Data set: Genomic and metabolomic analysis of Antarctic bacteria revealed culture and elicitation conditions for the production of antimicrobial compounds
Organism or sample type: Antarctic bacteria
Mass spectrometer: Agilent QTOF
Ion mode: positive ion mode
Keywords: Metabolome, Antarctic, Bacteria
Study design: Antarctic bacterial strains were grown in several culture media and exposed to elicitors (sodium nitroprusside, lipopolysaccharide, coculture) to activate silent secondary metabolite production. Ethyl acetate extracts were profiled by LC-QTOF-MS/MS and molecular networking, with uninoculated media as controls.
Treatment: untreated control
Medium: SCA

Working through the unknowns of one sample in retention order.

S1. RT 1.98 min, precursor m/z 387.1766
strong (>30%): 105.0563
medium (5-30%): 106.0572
Ion formula probably C22H27O6+. This scan alone may not settle the call. Some main peaks are unassigned, so the spectrum may be mixed.

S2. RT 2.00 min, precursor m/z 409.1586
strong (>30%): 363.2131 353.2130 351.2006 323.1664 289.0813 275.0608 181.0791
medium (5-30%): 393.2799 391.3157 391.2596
Ion formula probably C22H26NaO6+. This scan alone may not settle the call.

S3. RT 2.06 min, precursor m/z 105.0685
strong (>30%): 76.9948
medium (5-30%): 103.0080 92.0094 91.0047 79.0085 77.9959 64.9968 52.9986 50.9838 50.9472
Ion formula probably C8H9+. This scan alone may not settle the call. Some main peaks are unassigned, so the spectrum may be mixed.

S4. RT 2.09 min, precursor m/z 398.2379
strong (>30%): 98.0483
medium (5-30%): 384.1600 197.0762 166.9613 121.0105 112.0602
[M+Na]+ of C21H33N3O3; best candidate, uncertain: CC(C)(C)C(=O)Nc1cc(NC(=O)C(C)(C)C)cc(NC(=O)C(C)(C)C)c1. This ion alone may not settle the call. Estimated probability 0.67.

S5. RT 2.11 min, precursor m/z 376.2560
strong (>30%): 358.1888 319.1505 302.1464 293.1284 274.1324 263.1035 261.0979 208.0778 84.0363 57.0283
Ion formula probably C21H34N3O3+. This scan alone may not settle the call.

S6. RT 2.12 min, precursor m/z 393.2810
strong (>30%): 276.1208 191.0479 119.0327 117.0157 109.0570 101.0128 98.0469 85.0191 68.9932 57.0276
Ion formula probably C21H37N4O3+. This scan alone may not settle the call. Some main peaks are unassigned, so the spectrum may be mixed.

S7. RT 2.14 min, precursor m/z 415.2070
strong (>30%): 119.0346 [C4H7O4+]
medium (5-30%): 359.1658 327.9048 306.0716 239.1388 147.0103 120.0423 60.0021
weak (<5%): 191.0819 83.0005
Ion formula probably C24H31O6+. This scan alone may not settle the call. Estimated probability 0.75.

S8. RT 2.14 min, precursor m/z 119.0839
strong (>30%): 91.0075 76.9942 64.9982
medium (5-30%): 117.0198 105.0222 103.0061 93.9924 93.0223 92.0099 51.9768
The ion is C9H11+. This scan alone may not settle the call. Some main peaks are unassigned, so the spectrum may be mixed.
